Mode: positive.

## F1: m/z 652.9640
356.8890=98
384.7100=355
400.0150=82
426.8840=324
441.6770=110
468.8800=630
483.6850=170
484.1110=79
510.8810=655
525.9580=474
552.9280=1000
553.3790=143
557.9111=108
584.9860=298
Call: Reads as inorganic or metal-containing ion. Observed at 2313 s.

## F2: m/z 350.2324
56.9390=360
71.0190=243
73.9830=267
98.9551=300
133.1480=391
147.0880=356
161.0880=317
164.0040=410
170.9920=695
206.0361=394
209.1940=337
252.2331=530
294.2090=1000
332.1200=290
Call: Best ion formula, uncertain: C20H32NO4+. A better scan would help confirm this. Much of the strong signal is not assigned to this ion. Observed at 2313 s.

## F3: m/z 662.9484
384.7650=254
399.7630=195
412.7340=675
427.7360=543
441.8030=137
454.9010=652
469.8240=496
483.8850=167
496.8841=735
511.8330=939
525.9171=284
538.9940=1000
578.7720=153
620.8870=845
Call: Reads as inorganic or metal-containing ion. Observed at 2313 s.

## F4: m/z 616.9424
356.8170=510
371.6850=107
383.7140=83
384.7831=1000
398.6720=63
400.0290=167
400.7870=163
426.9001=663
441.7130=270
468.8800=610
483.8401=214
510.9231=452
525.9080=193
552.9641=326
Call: Reads as inorganic or metal-containing ion. Observed at 2313 s.

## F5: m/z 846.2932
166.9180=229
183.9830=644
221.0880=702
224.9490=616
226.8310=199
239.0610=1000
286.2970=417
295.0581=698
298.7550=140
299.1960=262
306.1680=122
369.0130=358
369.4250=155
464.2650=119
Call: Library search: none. Formula: undetermined. Observed at 2313 s.

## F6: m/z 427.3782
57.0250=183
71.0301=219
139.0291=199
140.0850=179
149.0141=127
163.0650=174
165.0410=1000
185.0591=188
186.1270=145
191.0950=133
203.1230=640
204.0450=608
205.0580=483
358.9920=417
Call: The ion is C26H51O4+. A better scan would help confirm this. Much of the strong signal is not assigned to this ion. Observed at 2313 s.

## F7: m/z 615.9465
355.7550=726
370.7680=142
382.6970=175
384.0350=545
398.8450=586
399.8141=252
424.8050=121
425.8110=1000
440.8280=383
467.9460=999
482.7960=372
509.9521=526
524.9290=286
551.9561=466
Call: Reads as inorganic or metal-containing ion. Observed at 2313 s.

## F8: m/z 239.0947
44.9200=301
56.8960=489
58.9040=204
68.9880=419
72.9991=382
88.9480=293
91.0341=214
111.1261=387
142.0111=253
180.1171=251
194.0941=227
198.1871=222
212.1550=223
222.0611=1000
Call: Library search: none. Formula: undetermined. Observed at 2313 s.

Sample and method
Species: Homo sapiens
Mass spectrometer: Orbitrap Eclipse
Preparation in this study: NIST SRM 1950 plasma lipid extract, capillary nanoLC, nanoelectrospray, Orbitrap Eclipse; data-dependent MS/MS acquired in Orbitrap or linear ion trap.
Method: MS/MS in quadrupole linear ion trap
Material: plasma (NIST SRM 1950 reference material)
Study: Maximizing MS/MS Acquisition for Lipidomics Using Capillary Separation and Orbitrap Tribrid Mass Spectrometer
Tags: lipidomics, nanoLC, tribrid instrument
